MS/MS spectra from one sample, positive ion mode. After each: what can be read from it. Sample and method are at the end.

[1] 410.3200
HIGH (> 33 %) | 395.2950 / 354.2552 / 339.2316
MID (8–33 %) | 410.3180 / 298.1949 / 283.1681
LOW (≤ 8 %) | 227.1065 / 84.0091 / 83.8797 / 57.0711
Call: Losses from the precursor: C4H8 to 354.2552. Candidate ion formulas, none certain: C24H45NO2P+ (78% of fragment height). RT = 82.2 min

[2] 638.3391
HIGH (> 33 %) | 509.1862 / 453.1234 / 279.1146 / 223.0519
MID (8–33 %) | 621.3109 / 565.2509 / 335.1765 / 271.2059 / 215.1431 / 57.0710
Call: [M+NH4]+ of C33H50O7P2; best candidate, uncertain: CC(C)(C)c1ccc(OP2OCC3(CO2)COP(=O)(Oc2ccc(C(C)(C)C)cc2C(C)(C)C)OC3)c(C(C)(C)C)c1. Confidence 0.53. RT = 81.7 min.
Candidates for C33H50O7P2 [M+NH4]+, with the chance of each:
- CC(C)(C)c1ccc(OP2OCC3(CO2)COP(=O)(Oc2ccc(C(C)(C)C)cc2C(C)(C)C)OC3)c(C(C)(C)C)c1 53%
- other 47%
Annotated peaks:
- m/z 621.3109 C33H51O7P2+ loss of NH3
- m/z 565.2509 C29H43O7P2+ loss of C4H11N
- m/z 509.1862 C25H35O7P2+
- m/z 453.1234 C21H27O7P2+
- m/z 279.1146 C15H20O3P+
- m/z 271.2059 C19H27O+
- m/z 223.0519 C11H12O3P+
- m/z 215.1431 C15H19O+
- m/z 57.0710 C4H9+

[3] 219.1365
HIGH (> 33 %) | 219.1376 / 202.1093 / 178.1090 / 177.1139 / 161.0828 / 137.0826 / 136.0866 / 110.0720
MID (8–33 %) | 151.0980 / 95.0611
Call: Possibly a dimer of the ion at 110.0720. Losses from the precursor: NH3 to 202.1093. Candidate ion formulas, none certain: C10H15N6+ (94% of fragment height). If C10H15N6+: fragment formulas: 202.1093 C10H12N5+, 178.1090 C8H12N5+, 161.0828 C8H9N4+, 151.0980 C7H11N4+, 137.0826 C6H9N4+, 136.0866 C7H10N3+, 110.0720 C5H8N3+, 95.0611 C5H7N2+. RT = 84.7 min

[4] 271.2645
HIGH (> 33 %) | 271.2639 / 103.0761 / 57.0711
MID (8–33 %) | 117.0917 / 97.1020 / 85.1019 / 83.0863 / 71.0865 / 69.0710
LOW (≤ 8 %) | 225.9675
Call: C17H35O2+; most likely C17H34O2 as [M+H]+. No structure assigned. A better scan would help confirm this. Confidence 0.92. RT = 82.8 min.
Candidates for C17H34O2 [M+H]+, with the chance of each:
- Methyl hexadecanoate, CCCCCCCCCCCCCCCC(=O)OC 34%
- other 66%
Annotated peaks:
- m/z 271.2639 C17H35O2+ (precursor)
- m/z 117.0917 C6H13O2+
- m/z 103.0761 C5H11O2+
- m/z 97.1020 C7H13+
- m/z 85.1019 C6H13+
- m/z 83.0863 C6H11+
- m/z 71.0865 C5H11+
- m/z 69.0710 C5H9+

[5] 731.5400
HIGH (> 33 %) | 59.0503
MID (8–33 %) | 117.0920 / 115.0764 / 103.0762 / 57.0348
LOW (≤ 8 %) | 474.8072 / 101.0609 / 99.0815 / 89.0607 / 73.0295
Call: By mass alone: 117.0920 C6H13O2+, 115.0764 C6H11O2+, 103.0762 C5H11O2+, 101.0609 C5H9O2+, 99.0815 C6H11O+, 73.0295 C3H5O2+. RT = 84.2 min

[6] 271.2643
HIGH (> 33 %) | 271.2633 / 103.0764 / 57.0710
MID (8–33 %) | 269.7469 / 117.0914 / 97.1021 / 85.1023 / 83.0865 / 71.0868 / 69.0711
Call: C17H35O2+; most likely C17H34O2 as [M+H]+. No structure assigned. A better scan would help confirm this. Confidence 0.92. RT = 84.4 min.
Candidates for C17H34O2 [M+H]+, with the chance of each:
- Methyl hexadecanoate, CCCCCCCCCCCCCCCC(=O)OC 34%
- other 66%
Annotated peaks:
- m/z 271.2633 C17H35O2+ (precursor)
- m/z 117.0914 C6H13O2+
- m/z 103.0764 C5H11O2+
- m/z 97.1021 C7H13+
- m/z 85.1023 C6H13+
- m/z 83.0865 C6H11+
- m/z 57.0710 C4H9+

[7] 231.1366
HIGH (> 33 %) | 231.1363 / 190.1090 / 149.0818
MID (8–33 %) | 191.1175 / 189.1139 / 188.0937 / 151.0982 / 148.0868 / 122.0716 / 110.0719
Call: Ion formula probably C11H15N6+. Confidence 0.57. RT = 84.6 min.
Annotated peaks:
- m/z 231.1363 C11H15N6+ (precursor)
- m/z 191.1175 C9H13N5+•
- m/z 190.1090 C9H12N5+ loss of C2H3N
- m/z 189.1139 C10H13N4+ loss of CH2N2
- m/z 188.0937 C9H10N5+ loss of C2H5N
- m/z 151.0982 C7H11N4+ loss of C4H4N2
- m/z 149.0818 C7H9N4+ loss of C4H6N2
- m/z 148.0868 C8H10N3+ loss of C3H5N3
- m/z 122.0716 C6H8N3+
- m/z 110.0719 C5H8N3+

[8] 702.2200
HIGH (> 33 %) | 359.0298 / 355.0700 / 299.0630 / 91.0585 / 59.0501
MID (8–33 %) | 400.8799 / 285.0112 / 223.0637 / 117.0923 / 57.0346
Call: Reads as siloxane background ion. Confidence 0.95. RT = 82.3 min

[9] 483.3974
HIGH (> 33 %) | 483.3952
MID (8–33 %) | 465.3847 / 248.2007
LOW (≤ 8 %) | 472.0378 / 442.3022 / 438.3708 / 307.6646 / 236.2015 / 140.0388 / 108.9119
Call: Ion formula probably C31H51N2O2+. A better scan would help confirm this. Confidence 0.63. RT = 82.4 min.
Annotated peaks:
- m/z 483.3952 C31H51N2O2+ (precursor)
- m/z 465.3847 C31H49N2O+ loss of H2O
- m/z 248.2007 C16H26NO+
- m/z 236.2015 C15H26NO+

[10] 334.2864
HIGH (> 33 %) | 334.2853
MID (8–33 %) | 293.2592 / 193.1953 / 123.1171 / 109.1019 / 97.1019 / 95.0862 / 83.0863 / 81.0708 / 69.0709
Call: Ion formula probably C20H36N3O+. Confidence 0.68. RT = 82.6 min.
Annotated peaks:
- m/z 334.2853 C20H36N3O+ (precursor)
- m/z 293.2592 C18H33N2O+ loss of C2H3N
- m/z 193.1953 C14H25+
- m/z 123.1171 C9H15+
- m/z 109.1019 C8H13+
- m/z 97.1019 C7H13+
- m/z 95.0862 C7H11+
- m/z 83.0863 C6H11+
- m/z 81.0708 C6H9+
- m/z 69.0709 C5H9+

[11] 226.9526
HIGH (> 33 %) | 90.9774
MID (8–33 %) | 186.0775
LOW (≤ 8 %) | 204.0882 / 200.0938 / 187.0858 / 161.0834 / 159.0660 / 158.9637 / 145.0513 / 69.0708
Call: Reads as salt cluster ion (C3H3O6Na4+). Confidence 0.97. RT = 85.1 min

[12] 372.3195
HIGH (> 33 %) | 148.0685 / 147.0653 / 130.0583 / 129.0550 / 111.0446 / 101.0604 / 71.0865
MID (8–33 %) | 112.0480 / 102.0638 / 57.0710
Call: Likely Di(2-ethylhexyl) adipate, CCCCC(CC)COC(=O)CCCCC(=O)OCC(CC)CCCC (C22H42O4, [M+H]+). The selected precursor is its M+1 isotope peak. Confidence 0.73. RT = 81.8 min

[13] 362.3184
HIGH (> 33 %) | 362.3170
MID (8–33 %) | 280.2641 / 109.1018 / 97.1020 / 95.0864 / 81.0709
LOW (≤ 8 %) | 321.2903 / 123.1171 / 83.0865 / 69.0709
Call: Candidate ion formulas, none certain: C22H40N3O+ (76% of fragment height). The first would be C22H39N3O as [M+H]+. If C22H40N3O+: assigned ions: 321.2903 C20H37N2O+, 280.2641 C18H34NO+, 123.1171 C9H15+, 109.1018 C8H13+, 97.1020 C7H13+, 95.0864 C7H11+, 83.0865 C6H11+, 81.0709 C6H9+, 69.0709 C5H9+. RT = 84.9 min

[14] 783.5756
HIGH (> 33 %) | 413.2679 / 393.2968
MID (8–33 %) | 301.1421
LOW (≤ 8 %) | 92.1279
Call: C46H80NaO8+; most likely C46H80O8 as [M+Na]+. No structure assigned. Confidence 0.83. RT = 81.8 min.
Annotated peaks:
- m/z 393.2968 C22H42NaO4+
- m/z 301.1421 C16H22NaO4+

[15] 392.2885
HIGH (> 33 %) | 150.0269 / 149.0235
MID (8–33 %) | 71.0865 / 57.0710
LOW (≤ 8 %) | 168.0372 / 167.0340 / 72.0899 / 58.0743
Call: By mass alone: 71.0865 C5H11+, 57.0710 C4H9+. RT = 81.7 min

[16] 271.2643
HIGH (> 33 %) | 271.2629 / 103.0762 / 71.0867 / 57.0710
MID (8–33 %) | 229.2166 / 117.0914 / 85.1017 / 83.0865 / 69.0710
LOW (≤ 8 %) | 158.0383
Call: C17H35O2+; most likely C17H34O2 as [M+H]+. No structure assigned. A better scan would help confirm this. Confidence 0.92. RT = 82.4 min.
Candidates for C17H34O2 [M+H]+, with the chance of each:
- Methyl hexadecanoate, CCCCCCCCCCCCCCCC(=O)OC 34%
- other 66%
Annotated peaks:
- m/z 271.2629 C17H35O2+ (precursor)
- m/z 229.2166 C14H29O2+ loss of C3H6
- m/z 117.0914 C6H13O2+
- m/z 103.0762 C5H11O2+
- m/z 85.1017 C6H13+
- m/z 83.0865 C6H11+
- m/z 71.0867 C5H11+
- m/z 69.0710 C5H9+
- m/z 57.0710 C4H9+

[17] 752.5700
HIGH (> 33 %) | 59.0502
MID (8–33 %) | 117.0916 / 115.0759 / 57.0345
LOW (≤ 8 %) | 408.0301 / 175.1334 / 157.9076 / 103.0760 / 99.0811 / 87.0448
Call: Candidate ion formulas, none certain: C43H78NO9+ (89% of fragment height); C41H79NNaO9+ (89% of fragment height). The first would be C43H77NO9 as [M+H]+. If C43H78NO9+: assigned ions: 175.1334 C9H19O3+, 117.0916 C6H13O2+, 115.0759 C6H11O2+, 103.0760 C5H11O2+, 99.0811 C6H11O+, 87.0448 C4H7O2+, 59.0502 C3H7O+, 57.0345 C3H5O+. RT = 82.2 min

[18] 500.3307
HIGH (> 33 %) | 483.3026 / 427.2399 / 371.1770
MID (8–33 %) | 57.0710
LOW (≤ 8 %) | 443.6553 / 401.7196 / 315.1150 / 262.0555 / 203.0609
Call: Ion formula probably C30H47NO3P+. This ion alone may not settle the call. Confidence 0.75. RT = 81.7 min.
Annotated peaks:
- m/z 483.3026 C30H44O3P+ loss of NH3
- m/z 427.2399 C26H36O3P+ loss of C4H11N
- m/z 371.1770 C22H28O3P+
- m/z 57.0710 C4H9+

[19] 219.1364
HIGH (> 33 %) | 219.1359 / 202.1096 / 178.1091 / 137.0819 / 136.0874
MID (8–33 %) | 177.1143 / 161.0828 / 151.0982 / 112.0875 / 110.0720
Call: Ion formula probably C10H15N6+. Confidence 0.74. RT = 83.0 min.
Annotated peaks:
- m/z 219.1359 C10H15N6+ (precursor)
- m/z 202.1096 C10H12N5+ loss of NH3
- m/z 178.1091 C8H12N5+ loss of C2H3N
- m/z 161.0828 C8H9N4+ loss of C2H6N2
- m/z 151.0982 C7H11N4+ loss of C3H4N2
- m/z 137.0819 C6H9N4+ loss of C4H6N2
- m/z 136.0874 C7H10N3+ loss of C3H5N3
- m/z 112.0875 C5H10N3+
- m/z 110.0720 C5H8N3+

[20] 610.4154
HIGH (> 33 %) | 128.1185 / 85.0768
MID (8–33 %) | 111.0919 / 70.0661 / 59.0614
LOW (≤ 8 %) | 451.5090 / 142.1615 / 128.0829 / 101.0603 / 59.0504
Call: By mass alone: 111.0919 C6H11N2+, 85.0768 C4H9N2+, 70.0661 C4H8N+, 59.0614 C2H7N2+. Candidate ion formulas, none certain: C38H52N5O2+ (79% of fragment height). RT = 81.7 min

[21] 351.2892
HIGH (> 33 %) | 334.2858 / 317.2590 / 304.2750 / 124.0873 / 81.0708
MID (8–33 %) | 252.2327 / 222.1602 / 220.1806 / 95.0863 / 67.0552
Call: By mass alone: 95.0863 C7H11+, 81.0708 C6H9+, 67.0552 C5H7+. RT = 83.3 min

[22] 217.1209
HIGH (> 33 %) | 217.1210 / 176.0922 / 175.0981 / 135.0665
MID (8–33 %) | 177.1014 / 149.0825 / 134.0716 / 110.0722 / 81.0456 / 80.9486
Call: The ion is C10H13N6+. Confidence 0.98. RT = 84.3 min.
Annotated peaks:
- m/z 217.1210 C10H13N6+ (precursor)
- m/z 177.1014 C8H11N5+•
- m/z 175.0981 C9H11N4+ loss of CH2N2
- m/z 149.0825 C7H9N4+ loss of C3H4N2
- m/z 135.0665 C6H7N4+ loss of C4H6N2
- m/z 134.0716 C7H8N3+ loss of C3H5N3
- m/z 110.0722 C5H8N3+
- m/z 81.0456 C4H5N2+

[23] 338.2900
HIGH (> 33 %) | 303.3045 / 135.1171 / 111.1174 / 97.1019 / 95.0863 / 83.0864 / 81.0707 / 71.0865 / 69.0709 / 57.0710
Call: By mass alone: 135.1171 C10H15+, 111.1174 C8H15+, 97.1019 C7H13+, 95.0863 C7H11+, 83.0864 C6H11+, 81.0707 C6H9+, 71.0865 C5H11+, 69.0709 C5H9+. Candidate ion formulas, none certain: C21H40NS+ (72% of fragment height). RT = 81.8 min

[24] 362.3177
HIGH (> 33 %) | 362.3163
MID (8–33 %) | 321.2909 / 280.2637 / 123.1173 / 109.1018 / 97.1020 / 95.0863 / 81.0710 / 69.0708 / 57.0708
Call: Ion formula probably C22H40N3O+. A better scan would help confirm this. Confidence 0.78. RT = 84.5 min.
Annotated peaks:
- m/z 362.3163 C22H40N3O+ (precursor)
- m/z 321.2909 C20H37N2O+ loss of C2H3N
- m/z 280.2637 C18H34NO+ loss of C4H6N2
- m/z 123.1173 C9H15+
- m/z 109.1018 C8H13+
- m/z 97.1020 C7H13+
- m/z 95.0863 C7H11+
- m/z 81.0710 C6H9+
- m/z 69.0708 C5H9+
- m/z 57.0708 C4H9+

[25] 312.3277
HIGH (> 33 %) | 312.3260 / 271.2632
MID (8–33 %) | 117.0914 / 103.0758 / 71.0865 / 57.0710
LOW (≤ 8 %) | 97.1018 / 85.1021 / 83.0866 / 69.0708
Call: Ion formula probably C20H42NO+. The call may need more than this one scan. Much of the strong signal is not assigned to this ion. RT = 82.2 min

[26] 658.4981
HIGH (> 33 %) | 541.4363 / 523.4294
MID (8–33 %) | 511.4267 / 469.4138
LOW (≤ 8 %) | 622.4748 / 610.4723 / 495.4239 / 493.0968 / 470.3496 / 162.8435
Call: Candidate ion formulas, none certain: C42H64N3O3+ (73% of fragment height). RT = 82.2 min

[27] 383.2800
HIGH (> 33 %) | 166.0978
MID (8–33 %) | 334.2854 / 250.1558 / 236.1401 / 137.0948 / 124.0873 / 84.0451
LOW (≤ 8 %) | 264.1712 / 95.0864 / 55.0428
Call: By mass alone: 166.0978 C8H12N3O+, 95.0864 C7H11+, 84.0451 C4H6NO+. RT = 83.3 min

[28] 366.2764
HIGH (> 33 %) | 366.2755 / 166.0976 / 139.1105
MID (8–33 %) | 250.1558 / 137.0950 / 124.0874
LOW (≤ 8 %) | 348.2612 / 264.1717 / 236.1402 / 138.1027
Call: Ion formula probably C20H36N3O3+. Confidence 0.51. RT = 83.3 min.
Annotated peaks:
- m/z 366.2755 C20H36N3O3+ (precursor)
- m/z 264.1717 C14H22N3O2+
- m/z 250.1558 C13H20N3O2+
- m/z 236.1402 C12H18N3O2+
- m/z 166.0976 C8H12N3O+
- m/z 138.1027 C7H12N3+
- m/z 137.0950 C7H11N3+•
- m/z 124.0874 C6H10N3+

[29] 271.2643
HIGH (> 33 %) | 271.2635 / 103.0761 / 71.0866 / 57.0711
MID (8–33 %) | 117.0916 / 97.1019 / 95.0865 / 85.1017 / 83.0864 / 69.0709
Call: C17H35O2+; most likely C17H34O2 as [M+H]+. No structure assigned. Confidence 0.99. RT = 83.3 min.
Annotated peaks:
- m/z 271.2635 C17H35O2+ (precursor)
- m/z 117.0916 C6H13O2+
- m/z 103.0761 C5H11O2+
- m/z 97.1019 C7H13+
- m/z 95.0865 C7H11+
- m/z 85.1017 C6H13+
- m/z 83.0864 C6H11+
- m/z 71.0866 C5H11+
- m/z 69.0709 C5H9+

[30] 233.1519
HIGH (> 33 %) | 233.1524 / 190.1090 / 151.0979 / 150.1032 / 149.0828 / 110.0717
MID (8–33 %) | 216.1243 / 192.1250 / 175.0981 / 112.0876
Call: The ion is C11H17N6+. A better scan would help confirm this. Confidence 0.96. RT = 82.3 min.
Annotated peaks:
- m/z 233.1524 C11H17N6+ (precursor)
- m/z 216.1243 C11H14N5+ loss of NH3
- m/z 192.1250 C9H14N5+ loss of C2H3N
- m/z 190.1090 C9H12N5+ loss of C2H5N
- m/z 175.0981 C9H11N4+ loss of C2H6N2
- m/z 151.0979 C7H11N4+ loss of C4H6N2
- m/z 150.1032 C8H12N3+ loss of C3H5N3
- m/z 149.0828 C7H9N4+ loss of C4H8N2
- m/z 112.0876 C5H10N3+
- m/z 110.0717 C5H8N3+

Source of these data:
Organism or sample type: Streptomyces coelicolor
Instrument: Diones UltiMate 3000
Preparation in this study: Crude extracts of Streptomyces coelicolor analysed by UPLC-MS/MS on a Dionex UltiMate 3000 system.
Title: Streptomyces data August 2019
